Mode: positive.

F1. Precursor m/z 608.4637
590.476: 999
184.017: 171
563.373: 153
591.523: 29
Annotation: The ion is C32H67NO7P+. This scan alone may not settle the call. Much of the strong signal is not assigned to this ion. It comes off at 2595 s.

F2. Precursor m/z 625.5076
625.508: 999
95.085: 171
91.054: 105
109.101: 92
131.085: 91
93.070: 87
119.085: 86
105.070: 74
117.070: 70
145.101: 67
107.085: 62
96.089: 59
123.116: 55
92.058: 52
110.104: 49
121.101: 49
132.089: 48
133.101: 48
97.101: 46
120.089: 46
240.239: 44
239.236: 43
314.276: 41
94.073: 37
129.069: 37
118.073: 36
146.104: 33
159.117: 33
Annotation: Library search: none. No confident formula. Low-mass fragments fit 159.117 C12H15+, 145.101 C11H13+, 133.101 C10H13+, 131.085 C10H11+, 129.069 C10H9+, 123.116 C9H15+, 121.101 C9H13+, 119.085 C9H11+, 117.070 C9H9+, 109.101 C8H13+, 107.085 C8H11+, 105.070 C8H9+, 97.101 C7H13+, 95.085 C7H11+, 93.070 C7H9+, 91.054 C7H7+. It comes off at 2578 s.

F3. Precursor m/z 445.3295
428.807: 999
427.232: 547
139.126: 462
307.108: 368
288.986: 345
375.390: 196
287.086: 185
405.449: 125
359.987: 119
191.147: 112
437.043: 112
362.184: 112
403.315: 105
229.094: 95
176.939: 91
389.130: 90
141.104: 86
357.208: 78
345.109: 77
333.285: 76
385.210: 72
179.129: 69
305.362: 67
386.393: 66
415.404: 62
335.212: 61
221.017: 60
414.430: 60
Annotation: Ion formula probably C28H45O4+. This scan alone may not settle the call. Much of the strong signal is not assigned to this ion. It comes off at 2582 s.

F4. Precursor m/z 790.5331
649.518: 999 = C43H69O4+
341.304: 865 = C21H41O3+
365.246: 462 = C25H33O2+
309.220: 353 = C22H29O+
267.210: 218 = C20H27+
95.085: 214 = C7H11+
790.535: 213 = precursor
131.085: 195 = C10H11+
291.209: 181 = C22H27+
184.073: 170 = C5H15NO4P+
105.070: 159 = C8H9+
133.101: 157 = C10H13+
119.085: 155 = C9H11+
169.101: 152 = C13H13+
91.054: 146 = C7H7+
157.101: 146 = C12H13+
395.313: 143
117.070: 141 = C9H9+
197.132: 141 = C15H17+
145.101: 139 = C11H13+
171.117: 137 = C13H15+
183.117: 135 = C14H15+
129.069: 133 = C10H9+
93.070: 128 = C7H9+
143.085: 128 = C11H11+
352.263: 127 = C24H34NO+
747.492: 113 = C43H72O8P+ loss of C2H5N
173.132: 108 = C13H17+
Annotation: Ion formula probably C45H77NO8P+. Confidence 0.86. It comes off at 2611 s.

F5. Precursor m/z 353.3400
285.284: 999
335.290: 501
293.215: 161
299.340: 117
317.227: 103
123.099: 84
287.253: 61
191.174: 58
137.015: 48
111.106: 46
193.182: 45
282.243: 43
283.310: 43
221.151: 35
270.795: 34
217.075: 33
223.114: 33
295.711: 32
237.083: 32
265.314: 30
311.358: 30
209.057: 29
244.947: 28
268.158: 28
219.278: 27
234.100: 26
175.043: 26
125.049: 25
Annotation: The ion is C23H45O2+. This scan alone may not settle the call. It comes off at 2565 s.

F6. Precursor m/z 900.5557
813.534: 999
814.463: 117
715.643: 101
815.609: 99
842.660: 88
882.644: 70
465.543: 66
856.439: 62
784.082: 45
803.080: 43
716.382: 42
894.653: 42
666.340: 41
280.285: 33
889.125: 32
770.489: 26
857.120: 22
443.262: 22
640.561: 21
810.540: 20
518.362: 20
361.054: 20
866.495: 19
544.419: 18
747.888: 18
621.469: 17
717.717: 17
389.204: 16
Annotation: Ion formula probably C47H83NO13P+. Another ion of the same compound would help confirm this. It comes off at 2564 s.

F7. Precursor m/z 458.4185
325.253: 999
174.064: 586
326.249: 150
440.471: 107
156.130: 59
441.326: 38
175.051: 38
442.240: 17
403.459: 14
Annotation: The ion is C27H56NO4+. This scan alone may not settle the call. Much of the strong signal is not assigned to this ion. It comes off at 2588 s.

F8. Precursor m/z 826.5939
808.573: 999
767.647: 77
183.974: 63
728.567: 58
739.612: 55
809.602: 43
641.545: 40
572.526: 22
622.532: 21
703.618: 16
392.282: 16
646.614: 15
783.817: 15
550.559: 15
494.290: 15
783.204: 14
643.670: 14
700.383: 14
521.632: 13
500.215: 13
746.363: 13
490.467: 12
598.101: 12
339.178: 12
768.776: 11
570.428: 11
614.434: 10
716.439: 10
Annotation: Ion formula probably C46H85NO9P+. This scan alone may not settle the call. It comes off at 2594 s.

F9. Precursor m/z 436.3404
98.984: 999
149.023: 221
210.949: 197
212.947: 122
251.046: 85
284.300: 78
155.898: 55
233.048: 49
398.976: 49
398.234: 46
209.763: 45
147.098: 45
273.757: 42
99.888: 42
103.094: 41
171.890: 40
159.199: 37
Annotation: Ion formula probably C26H46NO4+. Much of the strong signal is not assigned to this ion. It comes off at 2553 s.

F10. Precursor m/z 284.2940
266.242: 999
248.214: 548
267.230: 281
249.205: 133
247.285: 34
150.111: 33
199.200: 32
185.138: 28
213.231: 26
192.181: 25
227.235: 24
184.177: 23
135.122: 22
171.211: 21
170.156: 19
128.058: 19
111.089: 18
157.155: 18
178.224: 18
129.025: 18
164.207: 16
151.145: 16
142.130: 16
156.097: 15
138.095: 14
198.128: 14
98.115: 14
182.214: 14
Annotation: Ion formula probably C18H38NO+. Much of the strong signal is not assigned to this ion. It comes off at 2553 s.

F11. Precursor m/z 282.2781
282.279: 999 = precursor
247.241: 386 = C18H31+ loss of H2O + NH3
265.252: 341 = C18H33O+ loss of NH3
97.101: 168 = C7H13+
135.117: 133 = C10H15+
114.091: 121 = C6H12NO+
149.132: 116 = C11H17+
95.085: 112 = C7H11+
111.117: 111 = C8H15+
128.107: 95 = C7H14NO+
121.101: 91 = C9H13+
109.101: 89 = C8H13+
163.148: 83
100.076: 71 = C5H10NO+
142.122: 66 = C8H16NO+
111.080: 60 = C7H11O+
123.117: 57 = C9H15+
177.163: 56
156.138: 54 = C9H18NO+
139.111: 53 = C9H15O+
125.096: 52 = C8H13O+
170.154: 44 = C10H20NO+
97.065: 43 = C6H9O+
191.179: 40
184.169: 37 = C11H22NO+ loss of C7H14
153.127: 36 = C10H17O+
107.085: 34 = C8H11+
137.132: 34 = C10H17+
Annotation: A weak lead: FA 18:1 amide, C18H35NO, [M+H]+. Confidence 0.53. It comes off at 2560 s.

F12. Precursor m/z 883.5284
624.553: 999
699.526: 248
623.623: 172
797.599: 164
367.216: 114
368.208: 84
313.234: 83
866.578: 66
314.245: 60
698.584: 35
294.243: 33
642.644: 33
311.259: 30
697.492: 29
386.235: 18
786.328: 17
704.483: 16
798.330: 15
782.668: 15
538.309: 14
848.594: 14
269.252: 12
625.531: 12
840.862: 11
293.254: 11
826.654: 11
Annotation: The ion is C47H80O13P+. This scan alone may not settle the call. It comes off at 2573 s.

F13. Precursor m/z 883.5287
623.555: 999 = C46H71+
698.512: 412 = C43H70O7+•
367.241: 136 = C28H31+
641.620: 81
313.302: 71
311.244: 57
865.556: 35
293.181: 33
796.570: 33
785.763: 30
627.345: 26
624.401: 23
385.382: 18
795.507: 17
537.314: 16
797.774: 14
824.924: 13
515.459: 13
697.087: 13
775.505: 12
269.092: 11
Annotation: Probably PI 38:6, C47H79O13P, as [M+H]+. This scan alone may not settle the call. Confidence 0.90. It comes off at 2602 s.

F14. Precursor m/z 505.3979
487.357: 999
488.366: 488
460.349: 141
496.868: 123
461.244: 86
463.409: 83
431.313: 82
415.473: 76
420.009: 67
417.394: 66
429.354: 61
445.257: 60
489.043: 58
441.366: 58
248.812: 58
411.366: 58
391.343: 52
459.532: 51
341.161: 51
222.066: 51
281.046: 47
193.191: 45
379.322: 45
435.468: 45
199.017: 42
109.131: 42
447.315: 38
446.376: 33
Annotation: Ion formula probably C30H53N2O4+. This scan alone may not settle the call. It comes off at 2551 s.

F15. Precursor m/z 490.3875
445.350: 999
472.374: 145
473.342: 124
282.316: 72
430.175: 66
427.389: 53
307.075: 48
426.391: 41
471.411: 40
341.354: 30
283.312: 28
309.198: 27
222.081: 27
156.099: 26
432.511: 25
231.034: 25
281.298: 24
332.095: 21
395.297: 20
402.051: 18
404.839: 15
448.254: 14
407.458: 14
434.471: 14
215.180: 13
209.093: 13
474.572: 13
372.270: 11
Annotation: Ion formula probably C30H52NO4+. Much of the strong signal is not assigned to this ion. It comes off at 2550 s.

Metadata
Source: Mus musculus
MS platform: LTQ Orbitrap Velos
Extract: MPLEx chloroform/methanol, lipid phase
Material: brain cortex
Treatment: wild-type West Nile virus
Strain: C57BL/6J
Method: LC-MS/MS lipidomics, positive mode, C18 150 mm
Time: 4 days
Study: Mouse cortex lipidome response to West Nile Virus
